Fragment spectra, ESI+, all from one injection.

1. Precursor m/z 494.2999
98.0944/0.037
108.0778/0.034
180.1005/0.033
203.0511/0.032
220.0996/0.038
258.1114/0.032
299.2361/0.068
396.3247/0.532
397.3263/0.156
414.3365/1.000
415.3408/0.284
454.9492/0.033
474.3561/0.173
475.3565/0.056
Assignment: Ion C27H44NO5S+, likely [M+H]+ of C27H43NO5S; structure open. A better scan would help confirm this. Estimated probability 0.75. Elutes at 4.2 min.
Fragment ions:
  414.3365 C27H44NO2+ loss of SO3
  396.3247 C27H42NO+ loss of H2O4S

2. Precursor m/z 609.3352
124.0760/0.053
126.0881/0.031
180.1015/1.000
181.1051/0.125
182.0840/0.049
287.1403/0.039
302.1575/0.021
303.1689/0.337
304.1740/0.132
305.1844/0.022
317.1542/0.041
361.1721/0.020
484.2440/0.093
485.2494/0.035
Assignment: Ion C33H45N4O7+, likely [M+H]+ of C33H44N4O7; structure open. Likely class: Tetrapyrroles and derivatives. Estimated probability 0.86. Elutes at 4.5 min.
Fragment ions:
  303.1689 C17H23N2O3+
  180.1015 C10H14NO2+
  124.0760 C7H10NO+
Candidates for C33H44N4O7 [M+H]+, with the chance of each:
  CCC1=C(C)C(Cc2[nH]c(Cc3[nH]c(CC4NC(=O)C(C)=C4CCO)c(C)c3CCC(=O)O)c(CCC(=O)O)c2C)NC1=O 30%
  CC=C1C(=O)NC(Cc2[nH]c(Cc3[nH]c(=CC4NC(=O)C(C)C4CC)c(=CO)c3CCC(=O)O)c(CCC(=O)O)c2C)C1C 4%
  CCC1C(=O)NC(Cc2[nH]c(Cc3[nH]c(C=C4NC(=O)C(C)C4CC)c(C)c3CCC(=O)O)c(CCC(=O)O)c2C)C1=CO 4%
  something else 62%

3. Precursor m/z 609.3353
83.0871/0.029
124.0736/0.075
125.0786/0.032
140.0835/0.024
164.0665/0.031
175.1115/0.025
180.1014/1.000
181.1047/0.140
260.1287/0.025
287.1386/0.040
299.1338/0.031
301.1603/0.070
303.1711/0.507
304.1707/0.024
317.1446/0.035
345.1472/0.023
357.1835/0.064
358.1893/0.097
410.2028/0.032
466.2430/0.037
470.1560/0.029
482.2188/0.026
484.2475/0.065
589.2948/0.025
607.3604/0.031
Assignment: Ion C33H45N4O7+, likely [M+H]+ of C33H44N4O7; structure open. Likely class: Tetrapyrroles and derivatives. Estimated probability 0.84. Elutes at 4.4 min.
Fragment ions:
  484.2475 C31H34NO4+
  358.1893 C23H24N3O+
  357.1835 C25H25O2+
  180.1014 C10H14NO2+
Candidates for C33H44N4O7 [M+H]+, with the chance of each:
  CCC1=C(C)C(Cc2[nH]c(Cc3[nH]c(CC4NC(=O)C(C)=C4CCO)c(C)c3CCC(=O)O)c(CCC(=O)O)c2C)NC1=O 30%
  CC=C1C(=O)NC(Cc2[nH]c(Cc3[nH]c(=CC4NC(=O)C(C)C4CC)c(=CO)c3CCC(=O)O)c(CCC(=O)O)c2C)C1C 4%
  CCC1C(=O)NC(Cc2[nH]c(Cc3[nH]c(C=C4NC(=O)C(C)C4CC)c(C)c3CCC(=O)O)c(CCC(=O)O)c2C)C1=CO 4%
  something else 62%

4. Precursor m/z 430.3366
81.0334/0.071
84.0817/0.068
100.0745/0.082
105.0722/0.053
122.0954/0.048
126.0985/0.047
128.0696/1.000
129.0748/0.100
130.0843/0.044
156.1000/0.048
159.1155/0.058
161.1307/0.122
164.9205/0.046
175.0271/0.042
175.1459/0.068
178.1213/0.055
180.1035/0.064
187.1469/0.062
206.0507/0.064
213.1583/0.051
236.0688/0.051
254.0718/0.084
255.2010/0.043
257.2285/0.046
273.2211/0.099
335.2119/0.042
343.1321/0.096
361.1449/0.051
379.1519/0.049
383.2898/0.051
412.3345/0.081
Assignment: Best ion formula, uncertain: C27H44NO3+. A better scan would help confirm this. Estimated probability 0.79. Elutes at 4.2 min.
Fragment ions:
  383.2898 C26H39O2+ loss of CH5NO
  273.2211 C19H29O+
  187.1469 C14H19+
  178.1213 C11H16NO+
  175.1459 C13H19+
  161.1307 C12H17+
  159.1155 C12H15+
  156.1000 C8H14NO2+
  130.0843 C6H12NO2+
  128.0696 C6H10NO2+
  122.0954 C8H12N+
  100.0745 C5H10NO+
  84.0817 C5H10N+
  81.0334 C5H5O+

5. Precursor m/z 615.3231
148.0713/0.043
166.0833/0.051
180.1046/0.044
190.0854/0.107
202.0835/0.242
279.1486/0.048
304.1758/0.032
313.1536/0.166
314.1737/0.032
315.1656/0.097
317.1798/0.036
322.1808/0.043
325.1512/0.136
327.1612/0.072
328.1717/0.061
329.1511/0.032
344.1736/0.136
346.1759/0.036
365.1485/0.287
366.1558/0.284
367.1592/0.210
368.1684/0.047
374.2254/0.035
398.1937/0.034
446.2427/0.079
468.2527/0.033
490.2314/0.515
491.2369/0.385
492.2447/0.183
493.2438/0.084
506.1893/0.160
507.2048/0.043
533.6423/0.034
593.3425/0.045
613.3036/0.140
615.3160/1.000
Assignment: Ion C33H44N4NaO6+, likely [M+Na]+ of C33H44N4O6; structure open. A better scan would help confirm this. Estimated probability 0.92. Elutes at 4.1 min.
Fragment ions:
  615.3160 C33H44N4NaO6+ precursor
  366.1558 C22H21N3NaO+
  322.1808 C21H24NO2+
  190.0854 C11H12NO2+
Candidates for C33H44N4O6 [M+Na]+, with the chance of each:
  Urobilinogen, CCC1=C(C)C(Cc2[nH]c(Cc3[nH]c(CC4NC(=O)C(C)=C4CC)c(C)c3CCC(=O)O)c(CCC(=O)O)c2C)NC1=O 47%
  CCC1=C(C)C(Cc2[nH]c(Cc3[nH]c(CC4NC(=O)C(CC)=C4C)c(C)c3CCC(=O)O)c(CCC(=O)O)c2C)NC1=O 6%
  something else 47%

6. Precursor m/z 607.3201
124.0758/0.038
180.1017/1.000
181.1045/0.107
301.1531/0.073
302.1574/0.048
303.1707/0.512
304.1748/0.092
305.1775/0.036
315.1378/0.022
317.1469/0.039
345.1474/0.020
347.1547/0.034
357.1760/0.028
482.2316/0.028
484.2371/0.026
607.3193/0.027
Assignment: Ion C33H43N4O7+, likely [M+H]+ of C33H42N4O7; structure open. Estimated probability 0.88. Elutes at 4.4 min.
Fragment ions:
  302.1574 C14H24NO6+
  301.1531 C17H21N2O3+
  180.1017 C10H14NO2+

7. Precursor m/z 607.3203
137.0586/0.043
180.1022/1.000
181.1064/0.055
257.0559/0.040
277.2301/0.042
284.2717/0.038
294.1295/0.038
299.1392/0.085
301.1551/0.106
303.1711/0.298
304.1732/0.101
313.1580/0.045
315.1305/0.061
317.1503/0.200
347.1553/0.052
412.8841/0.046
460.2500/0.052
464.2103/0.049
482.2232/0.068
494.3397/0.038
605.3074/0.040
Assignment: Ion C33H43N4O7+, likely [M+H]+ of C33H42N4O7; structure open. Estimated probability 0.86. Elutes at 4.3 min.
Fragment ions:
  482.2232 C26H32N3O6+
  464.2103 C26H30N3O5+
  460.2500 C29H34NO4+
  313.1580 C23H21O+
  180.1022 C10H14NO2+
  137.0586 C8H9O2+

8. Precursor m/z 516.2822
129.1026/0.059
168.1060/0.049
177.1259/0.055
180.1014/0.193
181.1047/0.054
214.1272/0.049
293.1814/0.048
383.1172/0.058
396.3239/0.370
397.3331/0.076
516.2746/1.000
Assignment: Best ion formula, uncertain: C27H43NNaO5S+. This ion alone may not settle the call. Estimated probability 0.59. Elutes at 4.2 min.
Fragment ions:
  516.2746 C27H43NNaO5S+ precursor
  396.3239 C25H43NNaO+
  214.1272 C11H20NOS+
  180.1014 C10H14NO2+

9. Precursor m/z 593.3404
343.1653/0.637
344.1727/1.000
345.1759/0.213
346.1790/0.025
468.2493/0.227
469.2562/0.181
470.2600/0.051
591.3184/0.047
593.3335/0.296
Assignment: Ion C33H45N4O6+, likely [M+H]+ of C33H44N4O6; structure open. Likely class: Tetrapyrroles and derivatives. Estimated probability 0.88. Elutes at 4.1 min.
Fragment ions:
  593.3335 C33H45N4O6+ precursor
  469.2562 C28H37O6+
  344.1727 C22H22N3O+
Candidates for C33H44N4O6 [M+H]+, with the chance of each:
  CCC1=C(C)C(=O)NC1CC1=NC(=Cc2[nH]c(CC3NC(=O)C(CC)C3C)c(C)c2CCC(=O)O)C(CCC(=O)O)=C1C (in silico) 12%
  CCC=C(C)C(Cc1[nH]c(C=C2N=C(CC3NC(=O)C(C)=C3CC)C(C)=C2CCC(=O)O)c(CCC(=O)O)c1C)NC=O 4%
  something else 84%

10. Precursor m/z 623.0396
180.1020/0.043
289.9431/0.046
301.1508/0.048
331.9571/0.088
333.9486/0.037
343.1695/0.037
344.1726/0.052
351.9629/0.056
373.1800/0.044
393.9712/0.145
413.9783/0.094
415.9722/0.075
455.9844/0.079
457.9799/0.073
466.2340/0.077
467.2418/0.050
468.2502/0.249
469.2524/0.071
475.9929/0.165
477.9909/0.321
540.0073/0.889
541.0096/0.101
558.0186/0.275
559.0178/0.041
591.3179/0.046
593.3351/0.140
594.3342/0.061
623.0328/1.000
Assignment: Likely inorganic or metal-containing ion. A better scan would help confirm this. Estimated probability 0.78. Elutes at 4.1 min.

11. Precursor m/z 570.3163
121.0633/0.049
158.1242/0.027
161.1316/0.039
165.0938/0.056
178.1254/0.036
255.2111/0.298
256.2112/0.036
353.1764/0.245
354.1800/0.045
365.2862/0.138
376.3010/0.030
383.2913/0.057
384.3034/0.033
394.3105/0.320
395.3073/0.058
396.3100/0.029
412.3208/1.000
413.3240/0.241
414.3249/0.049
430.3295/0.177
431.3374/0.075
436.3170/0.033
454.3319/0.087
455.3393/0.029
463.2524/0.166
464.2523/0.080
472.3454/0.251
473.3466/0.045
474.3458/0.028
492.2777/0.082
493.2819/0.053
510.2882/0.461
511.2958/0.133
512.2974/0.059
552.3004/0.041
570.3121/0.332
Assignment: Ion C29H48NO8S+, likely [M+H]+ of C29H47NO8S; structure open. A better scan would help confirm this. Estimated probability 0.74. Elutes at 4.4 min.
Fragment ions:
  570.3121 C29H48NO8S+ precursor
  552.3004 C29H46NO7S+ loss of H2O
  510.2882 C27H44NO6S+ loss of C2H4O2
  492.2777 C27H42NO5S+ loss of C2H6O3
  463.2524 C26H39O5S+
  454.3319 C26H48NO3S+
  353.1764 C19H29O4S+
  165.0938 C7H17O2S+
  121.0633 C8H9O+

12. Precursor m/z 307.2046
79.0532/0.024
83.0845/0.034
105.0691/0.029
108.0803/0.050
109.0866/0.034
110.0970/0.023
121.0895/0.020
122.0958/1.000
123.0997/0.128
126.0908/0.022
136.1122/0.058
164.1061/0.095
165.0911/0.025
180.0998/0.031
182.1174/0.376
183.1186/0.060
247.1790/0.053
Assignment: Best ion formula, uncertain: C17H27N2O3+. Estimated probability 0.51. Elutes at 4.4 min.
Fragment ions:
  247.1790 C15H23N2O+ loss of C2H4O2
  182.1174 C10H16NO2+
  164.1061 C10H14NO+
  136.1122 C9H14N+
  122.0958 C8H12N+
  108.0803 C7H10N+

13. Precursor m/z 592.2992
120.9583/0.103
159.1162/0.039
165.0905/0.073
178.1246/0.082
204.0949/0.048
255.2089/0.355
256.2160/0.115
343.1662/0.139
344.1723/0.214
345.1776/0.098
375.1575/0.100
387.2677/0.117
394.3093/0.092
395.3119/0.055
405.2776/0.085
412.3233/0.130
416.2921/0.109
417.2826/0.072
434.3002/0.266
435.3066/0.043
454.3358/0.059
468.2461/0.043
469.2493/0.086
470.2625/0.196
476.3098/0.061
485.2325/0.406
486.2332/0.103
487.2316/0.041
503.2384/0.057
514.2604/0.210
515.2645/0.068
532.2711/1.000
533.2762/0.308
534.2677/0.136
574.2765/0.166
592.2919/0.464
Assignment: Ion C29H47NNaO8S+, likely [M+Na]+ of C29H47NO8S; structure open. Estimated probability 0.82. Elutes at 4.5 min.
Fragment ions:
  592.2919 C29H47NNaO8S+ precursor
  574.2765 C29H45NNaO7S+ loss of H2O
  469.2493 C26H38NaO6+
  343.1662 C19H28NaO2S+
  178.1246 C8H20NOS+
  165.0905 C10H13O2+
  120.9583 C2HO4S+

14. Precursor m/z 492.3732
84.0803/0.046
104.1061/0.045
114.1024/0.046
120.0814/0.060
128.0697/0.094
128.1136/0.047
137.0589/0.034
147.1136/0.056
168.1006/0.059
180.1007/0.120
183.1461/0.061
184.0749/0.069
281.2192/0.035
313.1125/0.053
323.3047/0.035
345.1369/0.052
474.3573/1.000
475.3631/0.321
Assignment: Best ion formula, uncertain: C29H50NO5+. A better scan would help confirm this. Estimated probability 0.76. Elutes at 4.0 min.
Fragment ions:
  474.3573 C29H48NO4+ loss of H2O
  184.0749 C12H10NO+
  180.1007 C10H14NO2+
  168.1006 C9H14NO2+
  128.0697 C6H10NO2+
  120.0814 C8H10N+
  104.1061 C5H14NO+
  84.0803 C5H10N+

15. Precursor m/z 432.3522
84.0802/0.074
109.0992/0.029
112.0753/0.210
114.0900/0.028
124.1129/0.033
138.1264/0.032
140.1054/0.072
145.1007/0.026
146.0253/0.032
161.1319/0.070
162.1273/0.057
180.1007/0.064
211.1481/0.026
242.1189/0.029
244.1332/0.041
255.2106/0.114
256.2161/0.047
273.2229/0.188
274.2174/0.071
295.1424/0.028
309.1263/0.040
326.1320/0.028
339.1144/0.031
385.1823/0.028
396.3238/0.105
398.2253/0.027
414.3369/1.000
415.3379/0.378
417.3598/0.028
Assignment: Best ion formula, uncertain: C27H46NO3+. A better scan would help confirm this. Estimated probability 0.90. Elutes at 4.5 min.
Fragment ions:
  414.3369 C27H44NO2+ loss of H2O
  396.3238 C27H42NO+ loss of 2 H2O
  274.2174 C18H28NO+
  273.2229 C19H29O+
  255.2106 C19H27+
  180.1007 C10H14NO2+
  162.1273 C11H16N+
  161.1319 C12H17+
  140.1054 C8H14NO+
  112.0753 C6H10NO+
  84.0802 C5H10N+

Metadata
Organism or sample type: Homo sapiens
Mass spectrometer: maXis
Preparation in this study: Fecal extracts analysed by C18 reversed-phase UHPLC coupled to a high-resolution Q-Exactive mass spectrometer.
Material: feces
Clinical group: healthy
Study: IBD Severity Part 2 Human Samples
MassIVE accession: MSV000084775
